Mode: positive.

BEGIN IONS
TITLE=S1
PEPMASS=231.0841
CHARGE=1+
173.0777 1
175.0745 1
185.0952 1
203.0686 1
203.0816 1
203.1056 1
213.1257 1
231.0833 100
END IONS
Ion formula probably C8H16NaO6+. This scan alone may not settle the call. RT = 1.5 min

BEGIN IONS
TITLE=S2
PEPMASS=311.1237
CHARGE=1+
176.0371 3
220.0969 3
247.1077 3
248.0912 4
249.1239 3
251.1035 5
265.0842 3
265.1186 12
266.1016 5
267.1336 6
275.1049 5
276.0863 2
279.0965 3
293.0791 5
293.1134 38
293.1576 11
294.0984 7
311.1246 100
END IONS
Precursor loses CO2 to 267.1336, CH3NO to 266.1016. RT = 1.5 min

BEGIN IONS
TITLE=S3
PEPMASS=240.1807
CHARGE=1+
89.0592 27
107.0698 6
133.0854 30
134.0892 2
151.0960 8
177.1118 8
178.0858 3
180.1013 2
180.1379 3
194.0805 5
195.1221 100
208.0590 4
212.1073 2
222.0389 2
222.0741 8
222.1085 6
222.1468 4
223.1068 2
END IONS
Likely formula C10H22O5 ([M+NH4]+, ion C10H26NO5+). Likely class: Organooxygen compounds. This scan alone may not settle the call. RT = 1.5 min.
Fragment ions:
89.0592 = C4H9O2+
107.0698 = C4H11O3+
151.0960 = C6H15O4+ (loss of C4H11NO)
177.1118 = C8H17O4+ (loss of C2H9NO)
195.1221 = C8H19O5+ (loss of C2H7N)
Structure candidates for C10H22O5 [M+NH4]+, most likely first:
3,6,9,12-Tetraoxatetradecan-1-ol, CCOCCOCCOCCOCCO (0.35)
none of these (0.65)

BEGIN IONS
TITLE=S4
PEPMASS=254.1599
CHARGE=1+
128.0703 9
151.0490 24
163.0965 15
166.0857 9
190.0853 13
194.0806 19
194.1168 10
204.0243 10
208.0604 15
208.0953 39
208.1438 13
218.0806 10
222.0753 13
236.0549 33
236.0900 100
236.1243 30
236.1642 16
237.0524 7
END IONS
The ion is C10H24NO6+. This scan alone may not settle the call. RT = 1.5 min

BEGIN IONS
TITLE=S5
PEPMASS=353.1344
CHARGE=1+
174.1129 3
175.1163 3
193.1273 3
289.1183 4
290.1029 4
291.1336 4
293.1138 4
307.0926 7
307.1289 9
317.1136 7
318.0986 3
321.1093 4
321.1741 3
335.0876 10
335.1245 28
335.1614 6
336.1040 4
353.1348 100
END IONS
Ion formula probably C16H21N2O7+. This scan alone may not settle the call. RT = 1.6 min

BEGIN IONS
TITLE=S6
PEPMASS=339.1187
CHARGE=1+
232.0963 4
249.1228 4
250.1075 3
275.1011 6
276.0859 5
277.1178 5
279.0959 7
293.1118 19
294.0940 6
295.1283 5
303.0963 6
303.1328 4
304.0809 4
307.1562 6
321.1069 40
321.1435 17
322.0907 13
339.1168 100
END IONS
Likely formula C15H18N2O7 ([M+H]+, ion C15H19N2O7+). RT = 1.6 min.
Fragment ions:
232.0963 = C13H14NO3+
249.1228 = C13H17N2O3+ (loss of C2H2O4)
275.1011 = C14H15N2O4+ (loss of CH2O2 + H2O)
276.0859 = C14H14NO5+ (loss of CH5NO2)
277.1178 = C14H17N2O4+ (loss of CH2O3)
279.0959 = C13H15N2O5+ (loss of C2H4O2)
293.1118 = C14H17N2O5+ (loss of CH2O2)
295.1283 = C14H19N2O5+ (loss of CO2)
303.0963 = C15H15N2O5+ (loss of 2 H2O)
304.0809 = C15H14NO6+ (loss of H2O + NH3)
321.1069 = C15H17N2O6+ (loss of H2O)
322.0907 = C15H16NO7+ (loss of NH3)
339.1168 = precursor

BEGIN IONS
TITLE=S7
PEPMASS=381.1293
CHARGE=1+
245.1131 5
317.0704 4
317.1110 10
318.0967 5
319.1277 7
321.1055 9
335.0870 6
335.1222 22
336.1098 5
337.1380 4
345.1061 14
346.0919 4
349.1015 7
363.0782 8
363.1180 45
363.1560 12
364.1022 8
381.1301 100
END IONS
Reads as metal adduct ion. RT = 1.6 min

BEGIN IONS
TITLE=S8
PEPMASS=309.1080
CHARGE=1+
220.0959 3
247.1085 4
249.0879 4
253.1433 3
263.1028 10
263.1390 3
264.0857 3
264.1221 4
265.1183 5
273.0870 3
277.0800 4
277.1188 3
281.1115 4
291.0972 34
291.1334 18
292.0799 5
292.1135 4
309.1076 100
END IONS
The ion is C14H17N2O6+. RT = 1.6 min

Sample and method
Source given for the study: environmental samples
MS platform: LTQ Orbitrap Elite
Material: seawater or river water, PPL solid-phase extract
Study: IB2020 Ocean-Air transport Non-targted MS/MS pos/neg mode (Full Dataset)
